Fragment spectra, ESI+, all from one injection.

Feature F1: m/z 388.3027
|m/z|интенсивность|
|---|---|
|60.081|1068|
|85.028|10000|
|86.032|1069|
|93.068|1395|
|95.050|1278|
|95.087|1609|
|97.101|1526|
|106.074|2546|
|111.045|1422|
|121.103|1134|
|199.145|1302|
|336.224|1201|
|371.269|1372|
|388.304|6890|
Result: Fragments with one fitting formula: 97.101 C7H13+, 85.028 C4H5O2+, 60.081 C3H10N+. Commonly read as 85.028 (the acylcarnitine marker), though other structures fit.

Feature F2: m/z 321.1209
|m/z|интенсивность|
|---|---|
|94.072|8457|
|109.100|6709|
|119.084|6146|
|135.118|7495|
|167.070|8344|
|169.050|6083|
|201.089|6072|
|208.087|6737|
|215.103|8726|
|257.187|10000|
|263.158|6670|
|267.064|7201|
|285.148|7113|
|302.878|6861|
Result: Fragments with one fitting formula: 169.050 C9H5N4+, 167.070 C9H11O3+.

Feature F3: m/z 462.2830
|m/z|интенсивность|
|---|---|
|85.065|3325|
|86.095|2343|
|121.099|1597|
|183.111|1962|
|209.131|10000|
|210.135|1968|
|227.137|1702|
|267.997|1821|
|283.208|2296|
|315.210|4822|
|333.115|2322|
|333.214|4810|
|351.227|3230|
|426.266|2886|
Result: Fragments with one fitting formula: 85.065 C5H9O+.

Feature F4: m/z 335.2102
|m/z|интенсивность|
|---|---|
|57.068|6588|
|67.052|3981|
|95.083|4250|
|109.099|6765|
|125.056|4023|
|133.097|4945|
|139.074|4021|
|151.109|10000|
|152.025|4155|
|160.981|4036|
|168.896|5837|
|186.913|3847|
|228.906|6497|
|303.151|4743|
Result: Fragments with one fitting formula: 133.097 C5H13N2O2+.

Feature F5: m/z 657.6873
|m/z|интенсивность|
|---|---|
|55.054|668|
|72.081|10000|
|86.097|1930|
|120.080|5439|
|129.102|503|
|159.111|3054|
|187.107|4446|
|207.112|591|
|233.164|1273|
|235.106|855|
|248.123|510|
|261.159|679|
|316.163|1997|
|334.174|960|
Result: Fragments with one fitting formula: 129.102 C6H13N2O+, 120.080 C8H10N+, 86.097 C5H12N+, 72.081 C4H10N+, 55.054 C4H7+. Commonly read as 120.080 (phenylalanine immonium), 86.097 (leucine or isoleucine immonium), though other structures fit.

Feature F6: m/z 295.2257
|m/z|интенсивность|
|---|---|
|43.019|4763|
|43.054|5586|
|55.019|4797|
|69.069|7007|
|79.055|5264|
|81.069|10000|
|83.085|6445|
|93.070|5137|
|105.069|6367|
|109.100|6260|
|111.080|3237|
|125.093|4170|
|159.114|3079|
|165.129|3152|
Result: Fragments with one fitting formula: 111.080 C7H11O+, 93.070 C7H9+, 69.069 C5H9+, 43.054 C3H7+.

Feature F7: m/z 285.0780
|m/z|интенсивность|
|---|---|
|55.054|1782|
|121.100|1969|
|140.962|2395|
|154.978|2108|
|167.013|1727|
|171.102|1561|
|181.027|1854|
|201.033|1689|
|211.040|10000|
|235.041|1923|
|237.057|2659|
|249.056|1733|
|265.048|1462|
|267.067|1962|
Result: Precursor loses H2O to 267.067, 2 H2O to 249.056. Fragments with one fitting formula: 171.102 C9H15O3+, 55.054 C4H7+.

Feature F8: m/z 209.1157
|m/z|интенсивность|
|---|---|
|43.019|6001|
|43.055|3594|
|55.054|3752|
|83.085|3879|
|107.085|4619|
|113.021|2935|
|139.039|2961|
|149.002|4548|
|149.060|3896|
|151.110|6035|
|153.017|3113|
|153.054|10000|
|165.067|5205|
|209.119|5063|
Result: Precursor loses C4H8 to 153.054. Fragments with one fitting formula: 107.085 C8H11+, 83.085 C6H11+, 55.054 C4H7+.

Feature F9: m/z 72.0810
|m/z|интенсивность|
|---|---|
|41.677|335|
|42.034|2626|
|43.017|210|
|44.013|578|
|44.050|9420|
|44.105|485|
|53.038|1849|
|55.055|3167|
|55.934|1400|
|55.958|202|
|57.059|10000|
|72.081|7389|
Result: Ion formula probably C4H10N+. This spectrum alone may not be enough to confirm it.

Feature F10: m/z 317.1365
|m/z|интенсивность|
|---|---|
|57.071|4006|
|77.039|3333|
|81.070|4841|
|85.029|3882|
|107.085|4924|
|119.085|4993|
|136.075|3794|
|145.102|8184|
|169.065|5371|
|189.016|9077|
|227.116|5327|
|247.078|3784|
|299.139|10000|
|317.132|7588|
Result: Fragments with one fitting formula: 136.075 C8H10NO+, 119.085 C9H11+, 107.085 C8H11+, 81.070 C6H9+. Commonly read as 136.075 (tyrosine immonium), though other structures fit.

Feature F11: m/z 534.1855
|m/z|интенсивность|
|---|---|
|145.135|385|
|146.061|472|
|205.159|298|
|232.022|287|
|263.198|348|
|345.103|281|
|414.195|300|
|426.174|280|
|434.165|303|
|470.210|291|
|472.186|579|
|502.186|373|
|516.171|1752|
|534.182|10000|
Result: Unknown.

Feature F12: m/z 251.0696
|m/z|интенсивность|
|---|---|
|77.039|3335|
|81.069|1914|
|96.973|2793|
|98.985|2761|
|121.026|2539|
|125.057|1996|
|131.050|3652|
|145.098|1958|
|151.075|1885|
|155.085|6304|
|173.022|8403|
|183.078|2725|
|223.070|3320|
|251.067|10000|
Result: Precursor loses C6H6 to 173.022. Fragments with one fitting formula: 77.039 C6H5+.

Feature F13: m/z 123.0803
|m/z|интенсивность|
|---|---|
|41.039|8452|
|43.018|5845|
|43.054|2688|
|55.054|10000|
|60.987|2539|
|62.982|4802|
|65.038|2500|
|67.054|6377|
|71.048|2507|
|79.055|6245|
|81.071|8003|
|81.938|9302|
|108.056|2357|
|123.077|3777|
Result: C8H11O+; most likely C8H10O as [M+H]+. No structure assigned.
Peak assignments: 108.056 C7H8O+•; 81.071 C6H9+ (loss of C2H2O); 79.055 C6H7+ (loss of C2H4O); 71.048 C4H7O+ (loss of C4H4); 67.054 C5H7+ (loss of C3H4O); 65.038 C5H5+ (loss of C3H6O); 55.054 C4H7+ (loss of C4H4O); 43.054 C3H7+ (loss of C5H4O); 43.018 C2H3O+ (loss of C6H8); 41.039 C3H5+ (loss of C5H6O)

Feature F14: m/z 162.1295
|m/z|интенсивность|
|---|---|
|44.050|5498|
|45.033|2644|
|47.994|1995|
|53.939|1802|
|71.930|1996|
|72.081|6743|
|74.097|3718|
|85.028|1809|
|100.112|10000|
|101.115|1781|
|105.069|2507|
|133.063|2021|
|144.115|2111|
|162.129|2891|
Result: Fragments with one fitting formula: 100.112 C6H14N+, 74.097 C4H12N+, 72.081 C4H10N+, 44.050 C2H6N+.

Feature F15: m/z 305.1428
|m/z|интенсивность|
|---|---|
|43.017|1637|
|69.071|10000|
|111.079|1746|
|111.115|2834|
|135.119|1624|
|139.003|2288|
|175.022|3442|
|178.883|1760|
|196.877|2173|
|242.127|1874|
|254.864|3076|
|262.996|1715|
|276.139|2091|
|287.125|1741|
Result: Fragments with one fitting formula: 43.017 C2H3O+.

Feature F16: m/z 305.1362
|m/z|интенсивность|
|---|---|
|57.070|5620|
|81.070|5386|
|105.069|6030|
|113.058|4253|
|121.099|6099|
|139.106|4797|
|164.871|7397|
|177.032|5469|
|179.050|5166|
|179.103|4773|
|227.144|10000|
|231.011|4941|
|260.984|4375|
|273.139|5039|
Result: Fragments with one fitting formula: 105.069 C8H9+, 81.070 C6H9+, 57.070 C4H9+.

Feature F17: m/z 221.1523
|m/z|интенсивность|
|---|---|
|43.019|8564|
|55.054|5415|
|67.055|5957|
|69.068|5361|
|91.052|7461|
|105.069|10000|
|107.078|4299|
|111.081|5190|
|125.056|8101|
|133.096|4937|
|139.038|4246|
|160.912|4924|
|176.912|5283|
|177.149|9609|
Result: The ion at 111.081 would be the monomer if this is a proton-bound dimer. Fragments with one fitting formula: 105.069 C8H9+, 55.054 C4H7+.

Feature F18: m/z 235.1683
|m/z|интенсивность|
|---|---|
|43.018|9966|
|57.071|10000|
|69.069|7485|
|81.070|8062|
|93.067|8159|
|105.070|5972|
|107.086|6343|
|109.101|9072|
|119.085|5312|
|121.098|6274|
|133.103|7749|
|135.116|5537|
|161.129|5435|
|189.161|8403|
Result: Precursor loses CH2O2 to 189.161. Fragments with one fitting formula: 135.116 C10H15+, 119.085 C9H11+, 109.101 C8H13+, 107.086 C8H11+, 105.070 C8H9+, 81.070 C6H9+, 43.018 C2H3O+.

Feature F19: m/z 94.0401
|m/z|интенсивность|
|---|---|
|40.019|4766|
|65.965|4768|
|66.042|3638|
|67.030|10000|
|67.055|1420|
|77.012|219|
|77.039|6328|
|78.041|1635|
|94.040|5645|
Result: Ion formula probably C4H4N3+. This spectrum alone may not be enough to confirm it.

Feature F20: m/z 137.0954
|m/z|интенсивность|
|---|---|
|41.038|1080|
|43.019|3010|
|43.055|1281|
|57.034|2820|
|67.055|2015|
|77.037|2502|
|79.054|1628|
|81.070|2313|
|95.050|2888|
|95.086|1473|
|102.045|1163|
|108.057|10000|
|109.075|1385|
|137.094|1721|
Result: Fragments with one fitting formula: 109.075 C6H9N2+, 81.070 C6H9+, 79.054 C6H7+, 43.055 C3H7+, 41.038 C3H5+.

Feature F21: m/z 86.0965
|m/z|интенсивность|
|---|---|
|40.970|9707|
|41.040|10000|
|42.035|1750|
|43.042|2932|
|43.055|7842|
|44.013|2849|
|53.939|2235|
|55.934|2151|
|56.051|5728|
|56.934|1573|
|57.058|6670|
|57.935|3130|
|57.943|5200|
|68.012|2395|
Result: The ion is C5H12N+. A better scan would help confirm this. Some main peaks are unassigned, so the spectrum may be mixed.

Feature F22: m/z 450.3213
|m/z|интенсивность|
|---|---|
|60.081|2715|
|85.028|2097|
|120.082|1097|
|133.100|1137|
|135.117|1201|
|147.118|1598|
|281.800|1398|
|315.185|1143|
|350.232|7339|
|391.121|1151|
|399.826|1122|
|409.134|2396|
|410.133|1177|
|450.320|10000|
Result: The ion is C26H44NO5+.

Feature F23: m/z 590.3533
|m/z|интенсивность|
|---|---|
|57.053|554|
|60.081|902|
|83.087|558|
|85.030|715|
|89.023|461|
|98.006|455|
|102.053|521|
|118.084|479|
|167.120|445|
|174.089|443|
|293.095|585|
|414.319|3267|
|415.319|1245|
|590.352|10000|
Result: Fragments with one fitting formula: 89.023 C3H5O3+, 60.081 C3H10N+.

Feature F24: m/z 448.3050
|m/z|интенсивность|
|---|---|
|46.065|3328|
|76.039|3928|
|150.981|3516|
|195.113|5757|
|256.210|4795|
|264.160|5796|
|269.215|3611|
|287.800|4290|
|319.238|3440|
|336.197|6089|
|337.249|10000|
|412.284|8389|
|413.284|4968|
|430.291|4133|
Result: Precursor loses 2 H2O to 412.284. Fragments with one fitting formula: 46.065 C2H8N+.

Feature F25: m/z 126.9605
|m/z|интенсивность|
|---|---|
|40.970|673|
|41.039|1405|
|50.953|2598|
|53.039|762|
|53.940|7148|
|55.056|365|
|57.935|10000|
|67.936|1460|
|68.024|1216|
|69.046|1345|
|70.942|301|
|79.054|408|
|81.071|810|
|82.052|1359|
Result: Reads as inorganic or metal-containing ion.

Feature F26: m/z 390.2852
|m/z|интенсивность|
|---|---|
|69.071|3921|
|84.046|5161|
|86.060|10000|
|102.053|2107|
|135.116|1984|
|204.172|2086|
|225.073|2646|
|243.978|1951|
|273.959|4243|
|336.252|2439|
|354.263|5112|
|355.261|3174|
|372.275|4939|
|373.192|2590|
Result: Ion formula probably C20H40NO6+.

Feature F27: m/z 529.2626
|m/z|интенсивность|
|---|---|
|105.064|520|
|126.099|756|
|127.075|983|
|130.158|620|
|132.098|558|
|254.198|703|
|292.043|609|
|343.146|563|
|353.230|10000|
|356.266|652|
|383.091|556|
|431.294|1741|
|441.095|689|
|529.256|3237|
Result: Precursor loses C6H8O6 to 353.230. Fragments with one fitting formula: 130.158 C8H20N+.

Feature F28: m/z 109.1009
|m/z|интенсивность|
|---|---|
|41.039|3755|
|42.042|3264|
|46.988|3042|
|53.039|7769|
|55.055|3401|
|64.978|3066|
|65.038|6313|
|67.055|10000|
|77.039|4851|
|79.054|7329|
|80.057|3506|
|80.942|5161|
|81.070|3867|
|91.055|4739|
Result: Ion formula probably C8H13+. This spectrum alone may not be enough to confirm it.
Peak assignments: 81.070 C6H9+ (loss of C2H4); 79.054 C6H7+ (loss of C2H6); 67.055 C5H7+ (loss of C3H6); 65.038 C5H5+ (loss of C3H8); 55.055 C4H7+ (loss of C4H6); 53.039 C4H5+ (loss of C4H8); 41.039 C3H5+ (loss of C5H8)

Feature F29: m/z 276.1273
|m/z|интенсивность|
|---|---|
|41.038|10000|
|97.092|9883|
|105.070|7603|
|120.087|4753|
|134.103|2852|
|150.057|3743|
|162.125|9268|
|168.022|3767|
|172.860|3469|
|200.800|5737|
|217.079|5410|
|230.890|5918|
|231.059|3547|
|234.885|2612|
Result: Fragments with one fitting formula: 105.070 C8H9+, 41.038 C3H5+.

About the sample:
Species: Homo sapiens
Instrument: 6545 Q-TOF LC/MS
Study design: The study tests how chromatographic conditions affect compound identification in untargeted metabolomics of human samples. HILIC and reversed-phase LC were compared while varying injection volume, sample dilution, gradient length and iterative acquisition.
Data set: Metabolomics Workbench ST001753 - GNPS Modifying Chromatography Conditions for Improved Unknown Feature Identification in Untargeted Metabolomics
Tags: GNPS
